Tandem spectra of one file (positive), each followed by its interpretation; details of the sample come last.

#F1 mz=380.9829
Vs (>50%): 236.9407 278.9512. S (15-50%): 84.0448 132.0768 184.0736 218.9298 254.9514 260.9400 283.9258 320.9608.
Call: Reads as inorganic or metal-containing ion. Retention time: 0.7 min.

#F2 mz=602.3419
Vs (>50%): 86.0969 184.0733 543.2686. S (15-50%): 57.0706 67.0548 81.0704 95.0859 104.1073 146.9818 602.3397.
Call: Ion formula probably C28H54NNaO9P+. Class: Glycerophospholipids. Retention time: 3.2 min.
Annotated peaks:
  602.3397 C28H54NNaO9P+ precursor
  543.2686 C25H45NaO9P+
  146.9818 C2H5NaO4P+
  104.1073 C5H14NO+
  95.0859 C7H11+
  86.0969 C5H12N+
  81.0704 C6H9+
  67.0548 C5H7+
  57.0706 C4H9+

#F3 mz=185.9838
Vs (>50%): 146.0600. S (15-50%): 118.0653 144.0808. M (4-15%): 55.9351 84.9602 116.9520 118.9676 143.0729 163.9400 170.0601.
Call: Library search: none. Formula: undetermined. Retention time: 1.2 min.

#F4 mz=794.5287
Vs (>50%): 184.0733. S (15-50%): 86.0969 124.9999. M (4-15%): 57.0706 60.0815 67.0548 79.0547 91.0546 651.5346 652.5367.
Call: Ion formula probably C44H77NO9P+. This ion alone may not settle the call. Retention time: 3.4 min.
Annotated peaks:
  651.5346 C43H71O4+
  184.0733 C5H15NO4P+
  124.9999 C2H6O4P+
  91.0546 C7H7+
  86.0969 C5H12N+
  79.0547 C6H7+
  67.0548 C5H7+
  60.0815 C3H10N+
  57.0706 C4H9+

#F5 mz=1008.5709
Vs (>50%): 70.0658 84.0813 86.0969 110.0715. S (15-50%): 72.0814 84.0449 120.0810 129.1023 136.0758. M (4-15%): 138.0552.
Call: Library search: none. Formula: undetermined. Low-mass fragments fit 120.0810 C8H10N+, 110.0715 C5H8N3+, 86.0969 C5H12N+, 84.0813 C5H10N+, 84.0449 C4H6NO+, 72.0814 C4H10N+, 70.0658 C4H8N+. Commonly read as 120.0810 (phenylalanine immonium), 110.0715 (histidine immonium), 86.0969 (leucine or isoleucine immonium), though other structures fit. Retention time: 6.1 min.

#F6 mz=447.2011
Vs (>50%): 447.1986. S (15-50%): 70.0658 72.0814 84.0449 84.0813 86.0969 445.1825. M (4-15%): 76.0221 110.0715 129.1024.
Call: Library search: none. Formula candidates: C17H31N6O6S+ 0.18; C25H27N4O4+ 0.11. Low-mass fragments fit 110.0715 C5H8N3+, 86.0969 C5H12N+, 84.0813 C5H10N+, 84.0449 C4H6NO+, 72.0814 C4H10N+, 70.0658 C4H8N+. Commonly read as 110.0715 (histidine immonium), 84.0813 (lysine or pipecolate immonium), 84.0449 (glutamate or glutamine fragment), though other structures fit. Retention time: 2.3 min.

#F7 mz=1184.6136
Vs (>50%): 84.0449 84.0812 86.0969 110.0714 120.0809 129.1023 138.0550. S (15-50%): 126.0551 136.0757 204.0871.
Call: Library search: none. Formula: undetermined. Low-mass fragments fit 120.0809 C8H10N+, 110.0714 C5H8N3+, 86.0969 C5H12N+, 84.0812 C5H10N+, 84.0449 C4H6NO+. Commonly read as 120.0809 (phenylalanine immonium), 110.0714 (histidine immonium), 84.0812 (lysine or pipecolate immonium), though other structures fit. Retention time: 5.8 min.

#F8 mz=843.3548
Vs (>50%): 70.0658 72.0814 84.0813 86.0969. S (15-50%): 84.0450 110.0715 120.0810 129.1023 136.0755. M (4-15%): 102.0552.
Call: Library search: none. Formula: undetermined. Low-mass fragments fit 120.0810 C8H10N+, 110.0715 C5H8N3+, 102.0552 C4H8NO2+, 86.0969 C5H12N+, 84.0813 C5H10N+, 84.0450 C4H6NO+, 72.0814 C4H10N+, 70.0658 C4H8N+. Commonly read as 120.0810 (phenylalanine immonium), 110.0715 (histidine immonium), 86.0969 (leucine or isoleucine immonium), though other structures fit. Retention time: 6.2 min.

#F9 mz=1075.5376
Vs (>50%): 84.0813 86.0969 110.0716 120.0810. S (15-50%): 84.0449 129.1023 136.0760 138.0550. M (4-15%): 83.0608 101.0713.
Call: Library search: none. Formula: undetermined. Low-mass fragments fit 136.0760 C8H10NO+, 120.0810 C8H10N+, 110.0716 C5H8N3+, 101.0713 C4H9N2O+, 86.0969 C5H12N+, 84.0813 C5H10N+, 84.0449 C4H6NO+, 83.0608 C4H7N2+. Commonly read as 136.0760 (tyrosine immonium), 120.0810 (phenylalanine immonium), 110.0716 (histidine immonium), though other structures fit. Retention time: 6.2 min.

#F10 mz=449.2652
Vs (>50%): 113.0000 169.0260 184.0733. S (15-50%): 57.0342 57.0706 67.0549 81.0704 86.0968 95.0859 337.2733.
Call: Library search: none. Formula: undetermined. Low-mass fragments fit 95.0859 C7H11+, 86.0968 C5H12N+, 81.0704 C6H9+, 67.0549 C5H7+, 57.0706 C4H9+, 57.0342 C3H5O+. Retention time: 3.4 min.

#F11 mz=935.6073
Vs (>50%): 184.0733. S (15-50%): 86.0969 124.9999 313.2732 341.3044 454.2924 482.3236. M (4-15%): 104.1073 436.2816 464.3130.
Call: Tentatively the lipid LPE 17:0 (C22H46NO7P, [2M+H]+). This ion alone may not settle the call. Retention time: 3.0 min.
Annotated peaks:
  464.3130 C23H47NO6P+
  436.2816 C21H43NO6P+
  341.3044 C21H41O3+
  313.2732 C19H37O3+
  184.0733 C5H15NO4P+
  124.9999 C2H6O4P+
  104.1073 C5H14NO+
  86.0969 C5H12N+

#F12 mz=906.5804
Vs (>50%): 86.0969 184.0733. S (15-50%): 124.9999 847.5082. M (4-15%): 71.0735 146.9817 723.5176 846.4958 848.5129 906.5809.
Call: Ion formula probably C48H86NNaO11P+. Class: Glycerophospholipids. This ion alone may not settle the call. Retention time: 3.2 min.
Annotated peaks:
  906.5809 C48H86NNaO11P+ precursor
  847.5082 C45H77NaO11P+
  146.9817 C2H5NaO4P+
  86.0969 C5H12N+

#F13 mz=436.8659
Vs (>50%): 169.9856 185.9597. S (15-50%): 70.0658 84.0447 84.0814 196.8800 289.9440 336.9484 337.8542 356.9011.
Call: Reads as inorganic or metal-containing ion. Retention time: 0.5 min.

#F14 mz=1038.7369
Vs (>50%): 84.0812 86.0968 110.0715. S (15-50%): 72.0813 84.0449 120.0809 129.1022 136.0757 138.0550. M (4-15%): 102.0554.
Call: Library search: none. Formula: undetermined. Low-mass fragments fit 120.0809 C8H10N+, 110.0715 C5H8N3+, 102.0554 C4H8NO2+, 86.0968 C5H12N+, 84.0812 C5H10N+, 84.0449 C4H6NO+, 72.0813 C4H10N+. Commonly read as 120.0809 (phenylalanine immonium), 110.0715 (histidine immonium), 86.0968 (leucine or isoleucine immonium), though other structures fit. Retention time: 6.2 min.

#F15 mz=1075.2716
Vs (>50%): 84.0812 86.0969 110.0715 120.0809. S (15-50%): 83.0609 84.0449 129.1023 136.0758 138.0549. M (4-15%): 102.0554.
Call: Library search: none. Formula: undetermined. Low-mass fragments fit 120.0809 C8H10N+, 110.0715 C5H8N3+, 102.0554 C4H8NO2+, 86.0969 C5H12N+, 84.0812 C5H10N+, 84.0449 C4H6NO+, 83.0609 C4H7N2+. Commonly read as 120.0809 (phenylalanine immonium), 110.0715 (histidine immonium), 86.0969 (leucine or isoleucine immonium), though other structures fit. Retention time: 6.1 min.

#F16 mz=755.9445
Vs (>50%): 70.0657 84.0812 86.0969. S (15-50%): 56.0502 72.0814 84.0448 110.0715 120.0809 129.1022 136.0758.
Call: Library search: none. Formula: undetermined. Low-mass fragments fit 120.0809 C8H10N+, 110.0715 C5H8N3+, 86.0969 C5H12N+, 84.0812 C5H10N+, 84.0448 C4H6NO+, 72.0814 C4H10N+, 70.0657 C4H8N+, 56.0502 C3H6N+. Commonly read as 120.0809 (phenylalanine immonium), 110.0715 (histidine immonium), 84.0812 (lysine or pipecolate immonium), though other structures fit. Retention time: 6.0 min.

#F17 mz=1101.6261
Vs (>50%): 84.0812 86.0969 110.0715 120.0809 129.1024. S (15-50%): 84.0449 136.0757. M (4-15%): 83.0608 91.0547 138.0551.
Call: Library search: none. Formula: undetermined. Low-mass fragments fit 120.0809 C8H10N+, 110.0715 C5H8N3+, 91.0547 C7H7+, 86.0969 C5H12N+, 84.0812 C5H10N+, 84.0449 C4H6NO+, 83.0608 C4H7N2+. Commonly read as 120.0809 (phenylalanine immonium), 110.0715 (histidine immonium), 86.0969 (leucine or isoleucine immonium), though other structures fit. Retention time: 6.2 min.

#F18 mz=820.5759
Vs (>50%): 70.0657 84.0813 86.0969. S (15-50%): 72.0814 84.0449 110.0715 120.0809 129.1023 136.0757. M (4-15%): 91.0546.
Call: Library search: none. Formula: undetermined. Low-mass fragments fit 120.0809 C8H10N+, 110.0715 C5H8N3+, 91.0546 C7H7+, 86.0969 C5H12N+, 84.0813 C5H10N+, 84.0449 C4H6NO+, 72.0814 C4H10N+, 70.0657 C4H8N+. Commonly read as 120.0809 (phenylalanine immonium), 110.0715 (histidine immonium), 84.0813 (lysine or pipecolate immonium), though other structures fit. Retention time: 6.0 min.

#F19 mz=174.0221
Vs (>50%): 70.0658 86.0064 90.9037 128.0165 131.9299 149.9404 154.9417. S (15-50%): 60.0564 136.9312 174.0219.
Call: Ion formula probably C6H8NO3S+. This scan alone may not settle the call. Much of the strong signal is not assigned to this ion. Retention time: 1.0 min.

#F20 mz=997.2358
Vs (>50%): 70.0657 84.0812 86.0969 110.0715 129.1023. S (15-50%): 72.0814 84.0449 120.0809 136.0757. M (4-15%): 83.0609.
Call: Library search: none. Formula: undetermined. Low-mass fragments fit 120.0809 C8H10N+, 110.0715 C5H8N3+, 86.0969 C5H12N+, 84.0812 C5H10N+, 84.0449 C4H6NO+, 83.0609 C4H7N2+, 72.0814 C4H10N+, 70.0657 C4H8N+. Commonly read as 120.0809 (phenylalanine immonium), 110.0715 (histidine immonium), 86.0969 (leucine or isoleucine immonium), though other structures fit. Retention time: 6.0 min.

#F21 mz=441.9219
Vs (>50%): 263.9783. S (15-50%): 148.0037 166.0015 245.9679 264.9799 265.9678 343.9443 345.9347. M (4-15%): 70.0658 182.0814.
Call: Reads as inorganic or metal-containing ion. Retention time: 0.8 min.

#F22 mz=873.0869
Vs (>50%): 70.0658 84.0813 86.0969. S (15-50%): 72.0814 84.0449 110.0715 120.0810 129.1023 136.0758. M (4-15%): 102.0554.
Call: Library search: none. Formula: undetermined. Low-mass fragments fit 120.0810 C8H10N+, 110.0715 C5H8N3+, 102.0554 C4H8NO2+, 86.0969 C5H12N+, 84.0813 C5H10N+, 84.0449 C4H6NO+, 72.0814 C4H10N+, 70.0658 C4H8N+. Commonly read as 120.0810 (phenylalanine immonium), 110.0715 (histidine immonium), 84.0813 (lysine or pipecolate immonium), though other structures fit. Retention time: 6.0 min.

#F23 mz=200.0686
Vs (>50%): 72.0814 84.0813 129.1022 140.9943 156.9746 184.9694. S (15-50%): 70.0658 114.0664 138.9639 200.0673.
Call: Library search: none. Formula: undetermined. Low-mass fragments fit 114.0664 C4H8N3O+, 72.0814 C4H10N+, 70.0658 C4H8N+. Commonly read as 70.0658 (proline immonium), though other structures fit. Retention time: 0.3 min.

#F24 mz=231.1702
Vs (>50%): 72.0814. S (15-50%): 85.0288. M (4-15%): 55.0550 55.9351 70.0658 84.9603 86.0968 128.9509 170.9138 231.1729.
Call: Ion formula probably C11H23N2O3+. This spectrum alone may not be enough to confirm it. Retention time: 1.5 min.
Annotated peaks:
  231.1729 C11H23N2O3+ precursor
  86.0968 C5H12N+
  85.0288 C4H5O2+
  72.0814 C4H10N+
  70.0658 C4H8N+
  55.0550 C4H7+

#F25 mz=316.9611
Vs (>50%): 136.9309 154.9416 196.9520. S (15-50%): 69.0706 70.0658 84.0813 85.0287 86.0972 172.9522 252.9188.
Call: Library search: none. Formula: undetermined. Low-mass fragments fit 86.0972 C5H12N+, 85.0287 C4H5O2+, 84.0813 C5H10N+, 70.0658 C4H8N+, 69.0706 C5H9+. Commonly read as 86.0972 (leucine or isoleucine immonium), 84.0813 (lysine or pipecolate immonium), 70.0658 (proline immonium), though other structures fit. Retention time: 0.9 min.

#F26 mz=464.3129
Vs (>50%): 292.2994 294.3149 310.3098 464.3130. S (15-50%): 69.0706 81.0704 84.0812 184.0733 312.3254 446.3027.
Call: Likely the lipid LPE O-18:2 (C23H46NO6P, [M+H]+). Retention time: 3.3 min.
Annotated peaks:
  464.3130 C23H47NO6P+ precursor
  446.3027 C23H45NO5P+
  292.2994 C20H38N+
  184.0733 C5H15NO4P+
  84.0812 C5H10N+
  81.0704 C6H9+
  69.0706 C5H9+

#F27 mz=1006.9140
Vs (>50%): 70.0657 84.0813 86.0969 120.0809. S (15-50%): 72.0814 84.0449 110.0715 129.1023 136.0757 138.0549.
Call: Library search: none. Formula: undetermined. Low-mass fragments fit 120.0809 C8H10N+, 110.0715 C5H8N3+, 86.0969 C5H12N+, 84.0813 C5H10N+, 84.0449 C4H6NO+, 72.0814 C4H10N+, 70.0657 C4H8N+. Commonly read as 120.0809 (phenylalanine immonium), 110.0715 (histidine immonium), 84.0813 (lysine or pipecolate immonium), though other structures fit. Retention time: 5.9 min.

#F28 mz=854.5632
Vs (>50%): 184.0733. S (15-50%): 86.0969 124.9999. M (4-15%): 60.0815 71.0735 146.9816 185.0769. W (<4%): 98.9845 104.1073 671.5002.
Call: Likely the lipid PC 42:10 (C50H80NO8P, [M+H]+). This scan alone may not settle the call. Retention time: 3.8 min.
Annotated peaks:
  184.0733 C5H15NO4P+
  124.9999 C2H6O4P+
  86.0969 C5H12N+
  60.0815 C3H10N+

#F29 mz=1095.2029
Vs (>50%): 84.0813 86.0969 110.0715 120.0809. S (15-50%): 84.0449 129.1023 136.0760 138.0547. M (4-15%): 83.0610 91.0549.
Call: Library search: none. Formula: undetermined. Low-mass fragments fit 136.0760 C8H10NO+, 120.0809 C8H10N+, 110.0715 C5H8N3+, 91.0549 C7H7+, 86.0969 C5H12N+, 84.0813 C5H10N+, 84.0449 C4H6NO+, 83.0610 C4H7N2+. Commonly read as 136.0760 (tyrosine immonium), 120.0809 (phenylalanine immonium), 110.0715 (histidine immonium), though other structures fit. Retention time: 6.3 min.

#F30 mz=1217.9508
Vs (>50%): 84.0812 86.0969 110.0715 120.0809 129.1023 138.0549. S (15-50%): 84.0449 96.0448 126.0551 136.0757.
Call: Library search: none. Formula: undetermined. Low-mass fragments fit 120.0809 C8H10N+, 110.0715 C5H8N3+, 96.0448 C5H6NO+, 86.0969 C5H12N+, 84.0812 C5H10N+, 84.0449 C4H6NO+. Commonly read as 120.0809 (phenylalanine immonium), 110.0715 (histidine immonium), 86.0969 (leucine or isoleucine immonium), though other structures fit. Retention time: 5.9 min.

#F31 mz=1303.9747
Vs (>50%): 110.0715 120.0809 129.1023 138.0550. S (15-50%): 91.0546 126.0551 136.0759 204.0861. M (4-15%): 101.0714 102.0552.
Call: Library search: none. Formula: undetermined. Low-mass fragments fit 120.0809 C8H10N+, 110.0715 C5H8N3+, 102.0552 C4H8NO2+, 101.0714 C4H9N2O+, 91.0546 C7H7+. Commonly read as 120.0809 (phenylalanine immonium), 110.0715 (histidine immonium), 91.0546 (benzyl or tropylium), though other structures fit. Retention time: 6.1 min.

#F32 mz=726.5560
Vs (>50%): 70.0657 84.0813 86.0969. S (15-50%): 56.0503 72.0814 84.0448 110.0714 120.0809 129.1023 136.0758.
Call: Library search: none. Formula candidates: C47H72N3O3+ 0.11. Low-mass fragments fit 120.0809 C8H10N+, 110.0714 C5H8N3+, 86.0969 C5H12N+, 84.0813 C5H10N+, 84.0448 C4H6NO+, 72.0814 C4H10N+, 70.0657 C4H8N+, 56.0503 C3H6N+. Commonly read as 120.0809 (phenylalanine immonium), 110.0714 (histidine immonium), 84.0813 (lysine or pipecolate immonium), though other structures fit. Retention time: 6.0 min.

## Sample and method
Species: Mus musculus
Instrument: Q Exactive
This injection: extract: methanol-water (1:1); method: C8 column, positive mode, Q Exactive; material: heart slices; latitude and longitude as deposited: 35.19 N, 97.44 W
Dataset: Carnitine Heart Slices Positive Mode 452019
